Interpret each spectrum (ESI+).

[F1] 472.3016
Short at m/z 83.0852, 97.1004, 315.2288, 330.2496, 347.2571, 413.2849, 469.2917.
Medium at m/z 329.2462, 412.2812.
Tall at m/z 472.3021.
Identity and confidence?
Ion C26H43NNaO5+, likely [M+Na]+ of C26H43NO5; structure open. This scan alone may not settle the call. Estimated probability 0.91. Retention time: 14.0 min.
Peak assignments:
  83.0852 C6H11+
  97.1004 C7H13+
  329.2462 C22H33O2+
  347.2571 C22H35O3+
  412.2812 C24H39NNaO3+ loss of C2H4O2

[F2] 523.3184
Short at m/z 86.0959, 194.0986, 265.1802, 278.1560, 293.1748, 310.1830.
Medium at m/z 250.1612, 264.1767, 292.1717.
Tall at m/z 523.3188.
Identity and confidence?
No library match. Ranked ion formulas (unconfirmed): C28H47N2O5S+ (score 0.29, explains 100%). Fragments with one fitting formula: 86.0959 C5H12N+. Retention time: 14.0 min.

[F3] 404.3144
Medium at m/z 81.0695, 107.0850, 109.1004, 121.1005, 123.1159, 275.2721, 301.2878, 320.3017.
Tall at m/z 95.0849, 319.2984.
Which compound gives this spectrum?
Tentative composition C25H42NO3+. Estimated probability 0.83. Retention time: 13.2 min.
Peak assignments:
  81.0695 C6H9+
  95.0849 C7H11+
  107.0850 C8H11+
  109.1004 C8H13+
  121.1005 C9H13+
  123.1159 C9H15+
  275.2721 C20H35+
  301.2878 C22H37+
  319.2984 C22H39O+ loss of C3H3NO2

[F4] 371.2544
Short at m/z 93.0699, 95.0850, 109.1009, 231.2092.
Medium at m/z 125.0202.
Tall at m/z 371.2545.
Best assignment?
Tentative composition C22H36NaO3+. Estimated probability 0.53. Retention time: 13.4 min.
Peak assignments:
  93.0699 C7H9+
  95.0850 C7H11+
  109.1009 C8H13+
  125.0202 C4H6NaO3+
  231.2092 C17H27+
  371.2545 C22H36NaO3+ (precursor)

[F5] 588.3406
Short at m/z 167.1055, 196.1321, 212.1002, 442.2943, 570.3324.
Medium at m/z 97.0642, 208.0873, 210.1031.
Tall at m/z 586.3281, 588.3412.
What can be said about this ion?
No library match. Ranked ion formulas (unconfirmed): C35H46N3O5+ (score 0.17, explains 92%). Retention time: 12.9 min.

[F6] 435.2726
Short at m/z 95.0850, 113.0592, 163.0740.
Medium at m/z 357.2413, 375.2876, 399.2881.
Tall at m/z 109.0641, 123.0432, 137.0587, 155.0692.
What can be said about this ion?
Tentative composition C25H39O6+. Estimated probability 0.77. Retention time: 12.9 min.
Peak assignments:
  95.0850 C7H11+
  109.0641 C7H9O+
  113.0592 C6H9O2+
  123.0432 C7H7O2+
  137.0587 C8H9O2+
  155.0692 C8H11O3+
  163.0740 C10H11O2+
  357.2413 C23H33O3+ loss of C2H6O3

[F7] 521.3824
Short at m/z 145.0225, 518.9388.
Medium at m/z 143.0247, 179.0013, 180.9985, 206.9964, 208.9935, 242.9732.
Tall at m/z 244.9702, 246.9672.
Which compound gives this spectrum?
Tentative composition C31H53O6+. Some main peaks are unassigned, so the spectrum may be mixed. Retention time: 12.9 min.

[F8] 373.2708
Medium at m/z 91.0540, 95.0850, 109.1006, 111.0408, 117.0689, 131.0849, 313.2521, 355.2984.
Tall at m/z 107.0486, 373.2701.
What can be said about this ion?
Ion C22H38NaO3+, likely [M+Na]+ of C22H38O3; structure open. This scan alone may not settle the call. Estimated probability 0.87. Retention time: 14.3 min.
Peak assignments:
  91.0540 C7H7+
  95.0850 C7H11+
  107.0486 C7H7O+
  109.1006 C8H13+
  111.0408 C4H8NaO2+
  117.0689 C9H9+
  131.0849 C10H11+
  313.2521 C22H33O+ loss of H5NaO2
  373.2701 C22H38NaO3+ (precursor)

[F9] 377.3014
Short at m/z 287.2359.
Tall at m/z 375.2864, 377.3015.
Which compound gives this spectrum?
Tentative composition C22H42NaO3+. Retention time: 13.2 min.

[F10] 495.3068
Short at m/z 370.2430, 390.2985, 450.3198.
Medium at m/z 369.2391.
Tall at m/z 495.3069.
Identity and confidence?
Tentative composition C29H44NaO5+. This ion alone may not settle the call. Estimated probability 0.77. Retention time: 14.0 min.

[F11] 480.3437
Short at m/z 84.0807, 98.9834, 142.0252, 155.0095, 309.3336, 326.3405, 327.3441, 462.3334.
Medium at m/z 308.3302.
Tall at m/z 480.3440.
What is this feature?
Probably LPE O-19:1, C24H50NO6P, as [M+H]+. Estimated probability 0.85. Retention time: 13.1 min.
Peak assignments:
  84.0807 C5H10N+
  98.9834 H4O4P+
  142.0252 C2H9NO4P+
  155.0095 C3H8O5P+
  308.3302 C21H42N+
  326.3405 C21H44NO+
  462.3334 C24H49NO5P+ loss of H2O
  480.3440 C24H51NO6P+ (precursor)

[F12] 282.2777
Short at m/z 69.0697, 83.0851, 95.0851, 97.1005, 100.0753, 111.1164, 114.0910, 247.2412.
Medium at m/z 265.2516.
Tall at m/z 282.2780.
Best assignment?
A weak lead: FA 18:1 amide, C18H35NO, [M+H]+. Estimated probability 0.52. Retention time: 14.0 min.
Peak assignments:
  69.0697 C5H9+
  83.0851 C6H11+
  95.0851 C7H11+
  97.1005 C7H13+
  100.0753 C5H10NO+
  111.1164 C8H15+
  114.0910 C6H12NO+
  247.2412 C18H31+ loss of H2O + NH3
  265.2516 C18H33O+ loss of NH3
  282.2780 C18H36NO+ (precursor)

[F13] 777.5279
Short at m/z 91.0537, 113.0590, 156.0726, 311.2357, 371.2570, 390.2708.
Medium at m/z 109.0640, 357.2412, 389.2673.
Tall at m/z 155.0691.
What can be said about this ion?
Tentative composition C48H73O8+. This ion alone may not settle the call. Estimated probability 0.54. Retention time: 15.1 min.
Peak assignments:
  91.0537 C7H7+
  109.0640 C7H9O+
  113.0590 C6H9O2+
  155.0691 C8H11O3+
  311.2357 C22H31O+
  357.2412 C23H33O3+
  371.2570 C24H35O3+
  389.2673 C24H37O4+

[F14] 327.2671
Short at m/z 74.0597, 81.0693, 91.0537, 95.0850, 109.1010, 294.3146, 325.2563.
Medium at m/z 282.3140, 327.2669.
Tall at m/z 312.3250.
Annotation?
The ion is C23H35O+. This ion alone may not settle the call. Some main peaks are unassigned, so the spectrum may be mixed. Retention time: 13.2 min.

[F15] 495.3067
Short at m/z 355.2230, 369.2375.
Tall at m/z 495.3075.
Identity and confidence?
Tentative composition C29H44NaO5+. This ion alone may not settle the call. Estimated probability 0.77. Retention time: 14.9 min.
Peak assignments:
  369.2375 C22H34NaO3+
  495.3075 C29H44NaO5+ (precursor)

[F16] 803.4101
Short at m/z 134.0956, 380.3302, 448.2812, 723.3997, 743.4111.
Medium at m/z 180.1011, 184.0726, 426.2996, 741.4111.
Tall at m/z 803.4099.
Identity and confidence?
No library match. Formula: undetermined. Fragments with one fitting formula: 134.0956 C9H12N+. Retention time: 14.0 min.

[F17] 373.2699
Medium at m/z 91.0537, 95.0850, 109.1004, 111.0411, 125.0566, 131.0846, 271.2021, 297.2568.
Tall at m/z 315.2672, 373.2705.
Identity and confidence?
Ion C22H38NaO3+, likely [M+Na]+ of C22H38O3; structure open. This scan alone may not settle the call. Estimated probability 0.89. Retention time: 15.0 min.
Peak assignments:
  91.0537 C7H7+
  95.0850 C7H11+
  109.1004 C8H13+
  111.0411 C4H8NaO2+
  125.0566 C5H10NaO2+
  131.0846 C10H11+
  271.2021 C17H28NaO+
  297.2568 C22H33+ loss of H5NaO3
  315.2672 C22H35O+ loss of H3NaO2
  373.2705 C22H38NaO3+ (precursor)

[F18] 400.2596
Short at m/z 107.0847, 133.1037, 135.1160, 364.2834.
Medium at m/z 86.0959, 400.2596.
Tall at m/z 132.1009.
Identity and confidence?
Tentative composition C26H35NNaO+. This ion alone may not settle the call. Some main peaks are unassigned, so the spectrum may be mixed. Retention time: 13.5 min.

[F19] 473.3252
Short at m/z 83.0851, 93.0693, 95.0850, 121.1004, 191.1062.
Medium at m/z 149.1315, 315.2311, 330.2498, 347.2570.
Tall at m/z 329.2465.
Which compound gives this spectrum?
Tentative composition C29H45O5+. Estimated probability 0.79. Retention time: 14.9 min.
Peak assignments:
  83.0851 C6H11+
  93.0693 C7H9+
  95.0850 C7H11+
  121.1004 C9H13+
  149.1315 C11H17+
  191.1062 C12H15O2+
  315.2311 C21H31O2+
  329.2465 C22H33O2+
  347.2570 C22H35O3+

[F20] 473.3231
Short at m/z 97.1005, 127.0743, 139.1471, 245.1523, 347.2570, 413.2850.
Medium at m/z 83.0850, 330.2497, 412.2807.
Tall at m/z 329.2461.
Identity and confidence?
Tentative composition C29H45O5+. Estimated probability 0.79. Retention time: 14.0 min.
Peak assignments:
  83.0850 C6H11+
  97.1005 C7H13+
  127.0743 C7H11O2+
  139.1471 C10H19+
  245.1523 C16H21O2+
  329.2461 C22H33O2+
  347.2570 C22H35O3+

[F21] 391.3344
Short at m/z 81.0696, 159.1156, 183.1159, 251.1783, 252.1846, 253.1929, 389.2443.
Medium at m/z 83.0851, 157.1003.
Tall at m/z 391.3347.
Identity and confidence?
Tentative composition C29H43+. Estimated probability 0.51. Retention time: 14.4 min.
Peak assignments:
  81.0696 C6H9+
  83.0851 C6H11+
  157.1003 C12H13+
  159.1156 C12H15+
  183.1159 C14H15+
  251.1783 C19H23+
  252.1846 C19H24+•
  253.1929 C19H25+
  391.3347 C29H43+ (precursor)

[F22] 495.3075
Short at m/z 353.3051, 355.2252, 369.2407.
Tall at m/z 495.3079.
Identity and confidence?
Tentative composition C29H44NaO5+. This ion alone may not settle the call. Estimated probability 0.77. Retention time: 14.9 min.
Peak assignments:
  353.3051 C22H41O3+
  495.3079 C29H44NaO5+ (precursor)

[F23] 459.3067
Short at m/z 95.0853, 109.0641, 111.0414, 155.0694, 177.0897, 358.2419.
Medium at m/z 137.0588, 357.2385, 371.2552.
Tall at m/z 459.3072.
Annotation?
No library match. Formula: undetermined. Fragments with one fitting formula: 95.0853 C7H11+. Retention time: 13.7 min.

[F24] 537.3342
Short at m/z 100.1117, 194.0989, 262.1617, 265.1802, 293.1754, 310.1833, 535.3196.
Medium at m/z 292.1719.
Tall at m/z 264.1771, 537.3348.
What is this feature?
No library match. Ranked ion formulas (unconfirmed): C29H49N2O5S+ (score 0.28, explains 100%). Fragments with one fitting formula: 100.1117 C6H14N+. Retention time: 14.7 min.

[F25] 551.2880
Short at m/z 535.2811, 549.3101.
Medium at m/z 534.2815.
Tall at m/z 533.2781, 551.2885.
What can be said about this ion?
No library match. Ranked ion formulas (unconfirmed): C33H40N2NaO4+ (score 0.86, explains 72%). The first would be C33H40N2O4 as [M+Na]+. Precursor loses H2O to 533.2781. Retention time: 14.3 min.

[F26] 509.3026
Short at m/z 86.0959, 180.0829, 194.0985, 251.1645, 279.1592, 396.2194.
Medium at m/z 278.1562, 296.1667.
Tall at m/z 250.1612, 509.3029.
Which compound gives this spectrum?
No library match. Ranked ion formulas (unconfirmed): C27H45N2O5S+ (score 0.24, explains 100%). Fragments with one fitting formula: 86.0959 C5H12N+. Retention time: 13.2 min.

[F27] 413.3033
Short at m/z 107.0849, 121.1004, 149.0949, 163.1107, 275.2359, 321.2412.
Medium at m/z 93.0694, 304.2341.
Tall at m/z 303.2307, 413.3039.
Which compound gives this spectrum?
Tentative composition C27H41O3+. Estimated probability 0.76. Retention time: 14.3 min.
Peak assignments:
  93.0694 C7H9+
  107.0849 C8H11+
  121.1004 C9H13+
  149.0949 C10H13O+
  163.1107 C11H15O+
  275.2359 C19H31O+
  303.2307 C20H31O2+
  321.2412 C20H33O3+ loss of C7H8
  413.3039 C27H41O3+ (precursor)

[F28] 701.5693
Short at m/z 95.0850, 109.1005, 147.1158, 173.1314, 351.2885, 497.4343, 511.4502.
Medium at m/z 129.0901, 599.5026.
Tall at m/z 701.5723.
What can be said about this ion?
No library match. Ranked ion formulas (unconfirmed): C44H77O6+ (score 0.53, explains 100%). The first would be C44H76O6 as [M+H]+. Under C44H77O6+: main product ions: 599.5026 C39H67O4+, 511.4502 C35H59O2+, 497.4343 C34H57O2+, 351.2885 C22H39O3+, 173.1314 C13H17+, 147.1158 C11H15+, 129.0901 C7H13O2+, 109.1005 C8H13+, 95.0850 C7H11+. Retention time: 14.7 min.

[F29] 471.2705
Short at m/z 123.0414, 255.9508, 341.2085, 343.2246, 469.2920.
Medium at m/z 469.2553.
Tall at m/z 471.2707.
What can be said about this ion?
Ion C26H40NaO6+, likely [M+Na]+ of C26H40O6; structure open. Retention time: 13.1 min.

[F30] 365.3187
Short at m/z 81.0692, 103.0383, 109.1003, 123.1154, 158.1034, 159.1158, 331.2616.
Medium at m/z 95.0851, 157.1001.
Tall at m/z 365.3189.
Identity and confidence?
Ion C27H41+, likely [M+H-2H2O]+ of C27H44O2; structure open. Estimated probability 0.80. Retention time: 13.4 min.
Peak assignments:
  81.0692 C6H9+
  95.0851 C7H11+
  109.1003 C8H13+
  123.1154 C9H15+
  157.1001 C12H13+
  159.1158 C12H15+
  365.3189 C27H41+ (precursor)

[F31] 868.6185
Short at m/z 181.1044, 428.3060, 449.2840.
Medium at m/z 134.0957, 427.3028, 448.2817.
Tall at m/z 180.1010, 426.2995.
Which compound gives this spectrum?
Ion C54H82N3O6+, likely [2M+NH4]+ of C27H39NO3; structure open. This ion alone may not settle the call. Estimated probability 0.82. Retention time: 14.0 min.
Peak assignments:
  134.0957 C9H12N+
  180.1010 C10H14NO2+
  426.2995 C27H40NO3+

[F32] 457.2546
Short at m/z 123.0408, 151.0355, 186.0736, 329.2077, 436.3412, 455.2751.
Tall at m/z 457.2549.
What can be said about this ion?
Ion C25H38NaO6+, likely [M+Na]+ of C25H38O6; structure open. Estimated probability 0.90. Retention time: 12.9 min.
Peak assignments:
  123.0408 C5H8NaO2+
  151.0355 C6H8NaO3+
  457.2549 C25H38NaO6+ (precursor)

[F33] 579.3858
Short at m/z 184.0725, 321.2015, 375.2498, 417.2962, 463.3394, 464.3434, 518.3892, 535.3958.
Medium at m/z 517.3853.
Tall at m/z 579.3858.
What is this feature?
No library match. Ranked ion formulas (unconfirmed): C31H56NaO8+ (score 0.13, explains 82%). Precursor loses CO2 to 535.3958. Retention time: 13.8 min.

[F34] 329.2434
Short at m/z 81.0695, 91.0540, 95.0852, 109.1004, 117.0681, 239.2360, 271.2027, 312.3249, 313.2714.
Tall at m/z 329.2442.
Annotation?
A weak lead: FA 20:3, C20H34O2, [M+Na]+. Estimated probability 0.52. Retention time: 13.8 min.
Peak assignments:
  81.0695 C6H9+
  91.0540 C7H7+
  95.0852 C7H11+
  109.1004 C8H13+
  239.2360 C16H31O+ loss of C4H3NaO
  271.2027 C17H28NaO+ loss of C3H6O
  329.2442 C20H34NaO2+ (precursor)

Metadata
Species: Discodermia (sponge)
Run details: extract: dichloromethane-methanol (1:1); material: frozen sponge tissue; method: C18 reversed phase, positive ESI, Bruker ImpactII Qq-TOF; setting: Solomon Islands
Project: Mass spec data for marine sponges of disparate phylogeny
Tags: Marine sponge, Natural products
